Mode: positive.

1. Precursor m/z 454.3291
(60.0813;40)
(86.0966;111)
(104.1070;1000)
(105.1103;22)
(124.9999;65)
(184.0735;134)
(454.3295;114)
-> Probably LPC O-14:0, C22H48NO6P, as [M+H]+. Confidence 0.81. tR 5.8 min.
Assigned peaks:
  m/z 454.3295 C22H49NO6P+ (precursor)
  m/z 184.0735 C5H15NO4P+
  m/z 124.9999 C2H6O4P+
  m/z 104.1070 C5H14NO+
  m/z 86.0966 C5H12N+

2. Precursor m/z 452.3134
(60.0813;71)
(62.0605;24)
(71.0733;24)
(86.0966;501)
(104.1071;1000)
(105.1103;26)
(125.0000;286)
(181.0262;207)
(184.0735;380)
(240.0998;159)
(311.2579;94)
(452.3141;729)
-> C22H47NO6P+; most likely C22H46NO6P as [M+H]+. No structure assigned. Likely class: Glycerophospholipids. Confidence 0.98. tR 5.8 min.
Assigned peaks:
  m/z 452.3141 C22H47NO6P+ (precursor)
  m/z 311.2579 C19H35O3+
  m/z 240.0998 C8H19NO5P+
  m/z 184.0735 C5H15NO4P+
  m/z 181.0262 C5H10O5P+
  m/z 125.0000 C2H6O4P+
  m/z 104.1071 C5H14NO+
  m/z 86.0966 C5H12N+
  m/z 60.0813 C3H10N+

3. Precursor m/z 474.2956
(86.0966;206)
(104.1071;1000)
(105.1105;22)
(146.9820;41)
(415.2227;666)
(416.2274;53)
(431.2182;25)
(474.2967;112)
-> Tentatively the lipid LPC O-14:1 (C22H46NO6P, [M+Na]+). Confidence 0.65. tR 5.8 min.
Assigned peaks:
  m/z 474.2967 C22H46NNaO6P+ (precursor)
  m/z 415.2227 C19H37NaO6P+ (C3H9N lost)
  m/z 146.9820 C2H5NaO4P+
  m/z 104.1071 C5H14NO+
  m/z 86.0966 C5H12N+

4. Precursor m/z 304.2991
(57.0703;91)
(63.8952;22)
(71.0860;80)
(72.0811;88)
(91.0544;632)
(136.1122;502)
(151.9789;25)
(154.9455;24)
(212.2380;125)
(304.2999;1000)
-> C21H38N+; most likely C21H38N as [M]+. No structure assigned. Likely class: Benzene and substituted derivatives. Confidence 0.88. tR 5.8 min.
Chance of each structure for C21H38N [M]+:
  30% Benzododecinium, CCCCCCCCCCCC[N+](C)(C)Cc1ccccc1
  5% benzyl-dodecan-2-yl-dimethylazanium, CCCCCCCCCCC(C)[N+](C)(C)Cc1ccccc1
  65% none of these
Assigned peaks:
  m/z 304.2999 C21H38N+ (precursor)
  m/z 212.2380 C14H30N+ (C7H8 lost)
  m/z 136.1122 C9H14N+
  m/z 91.0544 C7H7+
  m/z 72.0811 C4H10N+
  m/z 71.0860 C5H11+
  m/z 57.0703 C4H9+

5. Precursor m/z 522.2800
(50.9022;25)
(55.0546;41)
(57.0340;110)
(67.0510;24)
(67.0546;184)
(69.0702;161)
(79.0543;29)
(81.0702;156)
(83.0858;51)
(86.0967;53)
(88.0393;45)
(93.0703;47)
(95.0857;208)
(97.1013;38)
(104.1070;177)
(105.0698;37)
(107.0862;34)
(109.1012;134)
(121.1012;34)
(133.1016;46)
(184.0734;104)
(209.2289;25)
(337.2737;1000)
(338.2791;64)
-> Tentatively the lipid LPS 18:2 (C24H44NO9P, [M+H]+). Confidence 0.51. tR 5.9 min.
Assigned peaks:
  m/z 337.2737 C21H37O3+
  m/z 184.0734 C5H15NO4P+
  m/z 133.1016 C10H13+
  m/z 109.1012 C8H13+
  m/z 104.1070 C5H14NO+
  m/z 95.0857 C7H11+
  m/z 93.0703 C7H9+
  m/z 88.0393 C3H6NO2+
  m/z 86.0967 C5H12N+
  m/z 83.0858 C6H11+
  m/z 81.0702 C6H9+
  m/z 69.0702 C5H9+
  m/z 67.0546 C5H7+
  m/z 57.0340 C3H5O+
  m/z 55.0546 C4H7+

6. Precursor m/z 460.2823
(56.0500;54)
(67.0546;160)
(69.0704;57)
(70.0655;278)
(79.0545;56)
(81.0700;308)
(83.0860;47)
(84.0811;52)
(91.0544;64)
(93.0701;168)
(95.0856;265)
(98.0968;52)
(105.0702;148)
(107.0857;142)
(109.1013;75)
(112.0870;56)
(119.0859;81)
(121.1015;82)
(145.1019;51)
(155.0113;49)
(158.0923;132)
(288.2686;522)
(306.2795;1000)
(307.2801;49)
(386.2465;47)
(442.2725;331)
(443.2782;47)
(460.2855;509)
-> Probably LPE O-18:4, C23H42NO6P, as [M+H]+. Confidence 0.81. tR 5.9 min.
Assigned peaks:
  m/z 460.2855 C23H43NO6P+ (precursor)
  m/z 442.2725 C23H41NO5P+ (H2O lost)
  m/z 386.2465 C20H37NO4P+ (C3H6O2 lost)
  m/z 306.2795 C20H36NO+
  m/z 288.2686 C20H34N+
  m/z 155.0113 C3H8O5P+
  m/z 145.1019 C11H13+
  m/z 121.1015 C9H13+
  m/z 119.0859 C9H11+
  m/z 109.1013 C8H13+
  m/z 107.0857 C8H11+
  m/z 105.0702 C8H9+
  m/z 98.0968 C6H12N+
  m/z 95.0856 C7H11+
  m/z 93.0701 C7H9+
  m/z 91.0544 C7H7+
  m/z 84.0811 C5H10N+
  m/z 83.0860 C6H11+
  m/z 81.0700 C6H9+
  m/z 79.0545 C6H7+
  m/z 70.0655 C4H8N+
  m/z 69.0704 C5H9+
  m/z 67.0546 C5H7+
  m/z 56.0500 C3H6N+

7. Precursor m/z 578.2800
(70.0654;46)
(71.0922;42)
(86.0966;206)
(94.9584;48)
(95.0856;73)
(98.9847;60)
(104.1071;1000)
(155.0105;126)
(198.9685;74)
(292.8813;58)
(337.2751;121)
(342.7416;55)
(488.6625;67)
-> Small ions: 104.1071 C5H14NO+, 95.0856 C7H11+, 86.0966 C5H12N+. Possible markers: 104.1071 (choline), 86.0966 (leucine or isoleucine immonium). No confident formula. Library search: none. tR 5.9 min.

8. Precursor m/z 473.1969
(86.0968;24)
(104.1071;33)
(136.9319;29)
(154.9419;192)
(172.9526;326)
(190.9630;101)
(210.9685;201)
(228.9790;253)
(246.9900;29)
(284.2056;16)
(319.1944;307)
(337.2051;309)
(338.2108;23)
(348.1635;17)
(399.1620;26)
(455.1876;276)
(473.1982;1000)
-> Losses from the precursor: H2O to 455.1876. Small ions: 104.1071 C5H14NO+, 86.0968 C5H12N+. No confident formula. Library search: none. tR 5.9 min.

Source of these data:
Sample origin: Mus musculus
Instrument: Q Exactive
Preparation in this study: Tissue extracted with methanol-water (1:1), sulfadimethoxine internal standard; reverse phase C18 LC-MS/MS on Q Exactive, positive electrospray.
This injection: extract: methanol-water (1:1); material: stomach; method: reverse phase C18, positive ESI, Q Exactive
Study: ABX 3D Mouse Plates 1-16
Tags: 3DMouse
